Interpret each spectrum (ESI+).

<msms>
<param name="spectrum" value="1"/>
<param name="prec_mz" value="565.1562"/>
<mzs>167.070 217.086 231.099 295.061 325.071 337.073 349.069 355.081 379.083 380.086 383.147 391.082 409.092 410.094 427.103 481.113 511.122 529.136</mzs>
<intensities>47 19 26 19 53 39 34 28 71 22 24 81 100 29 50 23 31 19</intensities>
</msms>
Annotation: Tentative composition C26H29O14+. This spectrum alone may not be enough to confirm it. RT 3.5 min.

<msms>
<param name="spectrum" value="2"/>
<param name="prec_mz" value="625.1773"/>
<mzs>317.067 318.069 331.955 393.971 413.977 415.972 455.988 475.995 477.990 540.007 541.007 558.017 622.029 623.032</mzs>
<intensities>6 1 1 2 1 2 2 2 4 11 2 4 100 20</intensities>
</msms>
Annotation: The ion is C28H33O16+. Much of the strong signal is not assigned to this ion. RT 3.5 min.

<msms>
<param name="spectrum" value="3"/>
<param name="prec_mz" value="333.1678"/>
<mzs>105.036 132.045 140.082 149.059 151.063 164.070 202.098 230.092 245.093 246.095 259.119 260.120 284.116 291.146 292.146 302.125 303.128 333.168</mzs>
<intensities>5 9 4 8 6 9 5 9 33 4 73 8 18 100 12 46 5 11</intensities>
<ion>"" "C8H6NO+" "C6H10N3O+" "C9H9O2+" "" "C9H10NO2+" "C11H12N3O+" "C12H12N3O2+" "C13H13N2O3+ loss of C2H8N4" "" "C13H15N4O2+ loss of C2H6N2O" "" "C14H14N5O2+ loss of CH7NO" "C14H19N4O3+ loss of CH2N2" "" "C14H16N5O3+ loss of CH5N" "" "C15H21N6O3+ precursor"</ion>
</msms>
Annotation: Ion C15H21N6O3+, likely [M+H]+ of C15H20N6O3; structure open. Estimated probability 0.71. RT 3.6 min.

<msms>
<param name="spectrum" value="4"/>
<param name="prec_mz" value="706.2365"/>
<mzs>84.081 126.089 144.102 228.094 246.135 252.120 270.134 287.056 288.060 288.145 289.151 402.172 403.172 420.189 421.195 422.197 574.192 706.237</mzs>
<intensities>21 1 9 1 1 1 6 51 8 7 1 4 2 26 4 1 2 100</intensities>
<ion>"C5H10N+" "" "C7H14NO2+" "" "" "" "C13H20NO5+" "C15H11O6+" "" "C13H22NO6+" "" "C25H24NO4+" "" "C18H30NO10+" "" "" "C28H32NO12+" "C33H40NO16+ precursor"</ion>
</msms>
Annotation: Ion C33H40NO16+, likely [M+H]+ of C33H39NO16; structure open. Likely class: Flavonoids. Estimated probability 0.85. RT 3.8 min.

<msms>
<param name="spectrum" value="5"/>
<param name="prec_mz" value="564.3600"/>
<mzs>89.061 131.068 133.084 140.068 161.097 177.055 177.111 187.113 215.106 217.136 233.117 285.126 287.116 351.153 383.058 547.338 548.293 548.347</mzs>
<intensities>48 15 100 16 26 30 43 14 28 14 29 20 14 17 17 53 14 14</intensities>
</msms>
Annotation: The ion is C24H54NO13+. RT 3.8 min.

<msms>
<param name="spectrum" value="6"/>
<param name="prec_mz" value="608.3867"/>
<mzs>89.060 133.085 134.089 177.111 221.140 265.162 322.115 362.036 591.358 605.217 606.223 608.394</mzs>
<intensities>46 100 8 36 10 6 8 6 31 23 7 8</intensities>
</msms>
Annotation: Tentative composition C26H58NO14+. This spectrum alone may not be enough to confirm it. RT 3.9 min.

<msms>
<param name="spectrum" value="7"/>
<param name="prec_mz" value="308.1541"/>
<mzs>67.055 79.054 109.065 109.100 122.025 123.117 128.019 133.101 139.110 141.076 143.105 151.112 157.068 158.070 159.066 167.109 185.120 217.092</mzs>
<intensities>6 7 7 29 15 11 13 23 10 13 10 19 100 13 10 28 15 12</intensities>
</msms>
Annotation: Small ions: 151.112 C10H15O+, 123.117 C9H15+, 109.065 C7H9O+, 79.054 C6H7+. No confident formula. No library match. RT 3.9 min.

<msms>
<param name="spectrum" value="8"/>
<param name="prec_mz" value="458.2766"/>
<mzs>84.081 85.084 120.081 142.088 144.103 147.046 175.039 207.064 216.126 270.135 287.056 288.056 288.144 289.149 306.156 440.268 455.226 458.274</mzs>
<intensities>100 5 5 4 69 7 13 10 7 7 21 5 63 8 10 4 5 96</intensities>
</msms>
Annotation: Small ions: 120.081 C8H10N+, 84.081 C5H10N+. No confident formula. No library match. RT 4.0 min.

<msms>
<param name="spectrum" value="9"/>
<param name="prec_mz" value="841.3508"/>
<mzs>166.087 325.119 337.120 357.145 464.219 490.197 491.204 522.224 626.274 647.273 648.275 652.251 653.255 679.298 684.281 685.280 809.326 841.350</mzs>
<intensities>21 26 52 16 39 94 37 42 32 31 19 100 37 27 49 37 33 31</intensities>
<ion>"C9H12NO2+" "C18H17N2O4+" "" "C19H21N2O5+" "C26H30N3O5+" "C27H28N3O6+" "C24H31N2O9+" "C28H32N3O7+" "" "" "" "C33H38N3O11+" "" "C35H43N4O10+" "" "" "C40H49N4O14+ loss of CH4O" "C41H53N4O15+ precursor"</ion>
</msms>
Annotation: Tentatively COC(=O)C1C(=O)c2c([nH]c(Cc3[nH]c(C=O)c(C)c3CCOC3OC(CO)C(O)C(O)C3O)c2C)C1c1[nH]c(CC2NC(=O)C(C(O)CO)=C2C)c(C)c1CCC(=O)O or a related isomer (C41H52N4O15, [M+H]+). Estimated probability 0.69. RT 4.1 min.
Possible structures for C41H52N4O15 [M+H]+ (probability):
  COC(=O)C1C(=O)c2c([nH]c(Cc3[nH]c(C=O)c(C)c3CCOC3OC(CO)C(O)C(O)C3O)c2C)C1c1[nH]c(CC2NC(=O)C(C(O)CO)=C2C)c(C)c1CCC(=O)O (69%)
  other (31%)

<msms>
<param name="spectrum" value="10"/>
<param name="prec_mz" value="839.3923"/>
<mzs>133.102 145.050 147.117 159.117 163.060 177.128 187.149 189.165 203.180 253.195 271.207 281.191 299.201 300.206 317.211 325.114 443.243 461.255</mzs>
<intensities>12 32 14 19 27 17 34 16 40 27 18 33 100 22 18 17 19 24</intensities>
<ion>"C10H13+" "C6H9O4+" "C11H15+" "C12H15+" "C6H11O5+" "C12H17O+" "C14H19+" "C14H21+" "C15H23+" "C19H25+" "C19H27O+" "C20H25O+" "C20H27O2+" "" "C20H29O3+" "C12H21O10+" "C26H35O6+" "C26H37O7+"</ion>
</msms>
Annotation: Ion C38H63O20+, likely [M+H]+ of C38H62O20; structure open. Estimated probability 0.84. RT 4.2 min.

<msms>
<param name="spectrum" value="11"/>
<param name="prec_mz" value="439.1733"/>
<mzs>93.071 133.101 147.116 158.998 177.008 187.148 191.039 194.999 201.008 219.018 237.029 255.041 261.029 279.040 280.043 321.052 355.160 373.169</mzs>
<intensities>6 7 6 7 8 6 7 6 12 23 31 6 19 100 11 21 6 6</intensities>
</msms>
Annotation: Small ions: 133.101 C10H13+, 93.071 C7H9+. No confident formula. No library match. RT 4.2 min.

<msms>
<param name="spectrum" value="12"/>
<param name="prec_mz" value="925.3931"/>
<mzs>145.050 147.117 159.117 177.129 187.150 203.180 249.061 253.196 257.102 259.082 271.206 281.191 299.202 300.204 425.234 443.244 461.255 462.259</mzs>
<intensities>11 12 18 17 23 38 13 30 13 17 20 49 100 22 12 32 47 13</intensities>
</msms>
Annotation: Small ions: 159.117 C12H15+, 147.117 C11H15+. No confident formula. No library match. RT 4.3 min.

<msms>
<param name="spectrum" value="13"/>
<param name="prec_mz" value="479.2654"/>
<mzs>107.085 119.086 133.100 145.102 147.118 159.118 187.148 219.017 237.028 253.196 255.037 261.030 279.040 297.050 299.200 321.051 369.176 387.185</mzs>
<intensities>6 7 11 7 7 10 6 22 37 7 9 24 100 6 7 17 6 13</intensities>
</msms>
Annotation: Small ions: 159.118 C12H15+, 119.086 C9H11+, 107.085 C8H11+. No confident formula. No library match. RT 4.3 min.

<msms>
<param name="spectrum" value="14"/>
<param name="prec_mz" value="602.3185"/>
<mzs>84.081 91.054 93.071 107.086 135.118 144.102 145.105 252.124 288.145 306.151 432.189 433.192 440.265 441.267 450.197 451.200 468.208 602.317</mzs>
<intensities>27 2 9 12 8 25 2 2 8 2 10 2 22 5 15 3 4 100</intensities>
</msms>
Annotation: Neutral losses: C6H10O5 to 440.265. Small ions: 144.102 C7H14NO2+, 135.118 C10H15+, 107.086 C8H11+, 93.071 C7H9+, 91.054 C7H7+, 84.081 C5H10N+. No confident formula. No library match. RT 4.4 min.

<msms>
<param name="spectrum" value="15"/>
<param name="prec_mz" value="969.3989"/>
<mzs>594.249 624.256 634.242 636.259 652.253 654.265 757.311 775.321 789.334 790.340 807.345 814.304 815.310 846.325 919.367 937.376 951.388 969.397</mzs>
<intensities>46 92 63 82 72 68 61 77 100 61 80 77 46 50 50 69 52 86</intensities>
<ion>"C36H36NO7+" "C32H38N3O10+" "C33H36N3O10+" "" "" "C33H40N3O11+" "" "" "" "C38H52N3O15+" "" "C39H48N3O16+" "C39H49N3O16+•" "C44H50N2O15+•" "" "C46H57N4O17+ loss of CH4O" "C47H59N4O17+ loss of H2O" "C47H61N4O18+ precursor"</ion>
</msms>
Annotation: Ion C47H61N4O18+, likely [M+H]+ of C47H60N4O18; structure open. This scan alone may not settle the call. Estimated probability 0.84. RT 4.4 min.

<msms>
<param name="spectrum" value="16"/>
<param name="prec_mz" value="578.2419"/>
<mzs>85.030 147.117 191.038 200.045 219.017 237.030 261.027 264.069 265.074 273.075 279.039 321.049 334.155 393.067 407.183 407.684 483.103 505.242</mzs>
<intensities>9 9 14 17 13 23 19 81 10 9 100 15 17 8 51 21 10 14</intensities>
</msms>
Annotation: Small ions: 147.117 C11H15+. No confident formula. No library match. RT 4.4 min.

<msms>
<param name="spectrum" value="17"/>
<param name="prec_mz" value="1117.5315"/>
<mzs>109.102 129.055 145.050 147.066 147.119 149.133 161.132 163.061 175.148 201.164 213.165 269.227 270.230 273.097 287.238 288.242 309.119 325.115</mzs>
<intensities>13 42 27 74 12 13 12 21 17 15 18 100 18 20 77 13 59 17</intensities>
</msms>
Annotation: Small ions: 161.132 C12H17+, 149.133 C11H17+, 129.055 C6H9O3+, 109.102 C8H13+. No confident formula. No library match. RT 4.5 min.

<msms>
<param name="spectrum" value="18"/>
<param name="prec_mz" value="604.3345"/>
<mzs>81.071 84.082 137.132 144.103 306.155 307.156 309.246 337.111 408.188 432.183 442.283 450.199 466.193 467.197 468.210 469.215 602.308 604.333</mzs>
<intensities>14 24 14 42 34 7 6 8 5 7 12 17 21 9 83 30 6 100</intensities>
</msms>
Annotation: Small ions: 144.103 C7H14NO2+, 84.082 C5H10N+. No confident formula. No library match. RT 4.5 min.

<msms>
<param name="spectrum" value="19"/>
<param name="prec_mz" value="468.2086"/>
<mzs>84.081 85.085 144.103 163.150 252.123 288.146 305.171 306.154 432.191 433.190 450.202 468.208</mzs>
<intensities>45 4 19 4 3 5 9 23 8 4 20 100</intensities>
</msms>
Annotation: Neutral losses: C6H12O6 to 288.146, C12H20O10 to 144.103. Small ions: 84.081 C5H10N+. No confident formula. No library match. RT 4.5 min.

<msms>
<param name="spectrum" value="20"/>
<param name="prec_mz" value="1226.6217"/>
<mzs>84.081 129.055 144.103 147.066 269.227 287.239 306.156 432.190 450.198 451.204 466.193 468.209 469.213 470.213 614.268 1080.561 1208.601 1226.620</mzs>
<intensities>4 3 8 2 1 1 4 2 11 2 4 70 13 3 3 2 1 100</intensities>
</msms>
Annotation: Small ions: 144.103 C7H14NO2+, 84.081 C5H10N+. No confident formula. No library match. RT 4.5 min.

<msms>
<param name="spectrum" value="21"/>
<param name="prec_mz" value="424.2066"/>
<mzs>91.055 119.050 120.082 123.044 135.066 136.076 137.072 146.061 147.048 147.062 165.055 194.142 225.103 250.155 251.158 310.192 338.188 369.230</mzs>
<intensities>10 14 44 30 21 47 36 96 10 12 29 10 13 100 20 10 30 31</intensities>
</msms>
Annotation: Small ions: 136.076 C8H10NO+, 123.044 C7H7O2+. No confident formula. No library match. RT 4.6 min.

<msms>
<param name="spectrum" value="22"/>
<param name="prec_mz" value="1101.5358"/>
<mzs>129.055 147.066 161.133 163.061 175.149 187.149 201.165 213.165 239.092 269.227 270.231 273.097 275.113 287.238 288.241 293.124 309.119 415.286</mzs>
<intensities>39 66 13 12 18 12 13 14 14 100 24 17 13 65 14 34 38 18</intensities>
<ion>"C6H9O3+" "C6H11O4+" "C12H17+" "C6H11O5+" "C13H19+" "C14H19+" "C15H21+" "C16H21+" "C12H15O5+" "C20H29+" "" "C12H17O7+" "C12H19O7+" "C20H31O+" "" "C12H21O8+" "C12H21O9+" "C26H39O4+"</ion>
</msms>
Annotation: Tentatively C=CC(C)(CCC=C(CO)CCC=C(C)CCC=C(C)COC1OC(COC2OC(C)C(O)C(O)C2O)C(OC2OC(C)C(O)C(O)C2O)C(O)C1O)OC1OC(CO)C(OC2OC(CO)C(O)C(O)C2O)C(O)C1O or a related isomer (C50H84O26, [M+H]+). Estimated probability 0.52. RT 4.6 min.
Possible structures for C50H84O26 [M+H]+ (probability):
  C=CC(C)(CCC=C(CO)CCC=C(C)CCC=C(C)COC1OC(COC2OC(C)C(O)C(O)C2O)C(OC2OC(C)C(O)C(O)C2O)C(O)C1O)OC1OC(CO)C(OC2OC(CO)C(O)C(O)C2O)C(O)C1O (8%)
  C=CC(C)(CCC=C(C)CCC=C(C)C(O)CC=C(C)COC1OC(COC2OC(C)C(O)C(O)C2O)C(OC2OC(C)C(O)C(O)C2O)C(O)C1O)OC1OC(CO)C(O)C(O)C1OC1OC(CO)C(O)C(O)C1O (6%)
  Capsianoside III, C=CC(C)(CCC=C(C)CCC=C(C)CCC=C(C)COC1OC(CO)C(O)C(O)C1OC1OC(COC2OC(C)C(O)C(O)C2O)C(O)C(O)C1O)OC1OC(CO)C(O)C(O)C1OC1OC(CO)C(O)C(O)C1O (3%)
  other (83%)

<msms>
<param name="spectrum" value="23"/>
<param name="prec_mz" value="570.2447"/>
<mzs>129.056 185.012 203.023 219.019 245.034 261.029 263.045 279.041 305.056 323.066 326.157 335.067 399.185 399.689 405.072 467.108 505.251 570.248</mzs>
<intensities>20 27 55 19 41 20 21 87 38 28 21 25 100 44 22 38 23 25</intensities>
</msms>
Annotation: No confident formula. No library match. RT 4.6 min.

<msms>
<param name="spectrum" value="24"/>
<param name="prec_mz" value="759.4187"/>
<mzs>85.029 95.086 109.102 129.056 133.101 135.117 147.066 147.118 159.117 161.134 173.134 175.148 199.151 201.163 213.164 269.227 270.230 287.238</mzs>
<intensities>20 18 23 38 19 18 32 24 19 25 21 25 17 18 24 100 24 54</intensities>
<ion>"C4H5O2+" "C7H11+" "C8H13+" "C6H9O3+" "C10H13+" "C10H15+" "C6H11O4+" "C11H15+" "C12H15+" "C12H17+" "" "C13H19+" "" "" "C16H21+" "C20H29+" "" "C20H31O+"</ion>
</msms>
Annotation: Ion C38H63O15+, likely [M+H]+ of C38H62O15; structure open. Estimated probability 0.82. RT 4.7 min.

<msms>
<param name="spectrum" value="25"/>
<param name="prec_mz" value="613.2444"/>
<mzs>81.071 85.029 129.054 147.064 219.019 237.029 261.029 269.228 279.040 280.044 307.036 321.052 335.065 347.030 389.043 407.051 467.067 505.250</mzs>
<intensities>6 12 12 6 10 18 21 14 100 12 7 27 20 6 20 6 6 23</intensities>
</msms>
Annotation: Small ions: 85.029 C4H5O2+. No confident formula. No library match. RT 4.7 min.

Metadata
Source given for the study: food metagenome
Acquired on: maXis
Preparation in this study: Food samples extracted and analysed by untargeted LC-MS/MS on a Bruker maXis qTOF; injection volume and dilution vary between runs.
Study design: A diverse collection of food and beverage samples (fruit, vegetables, meat, fish, dairy, tea, coffee) was profiled by LC-MS for the Global FoodOmics project. The data support a Qemistree molecular-family analysis of food chemistry rather than a controlled comparison.
Material: Pepper_sweet_red_raw
Dataset: Qemistree Food data set with inputs
Repository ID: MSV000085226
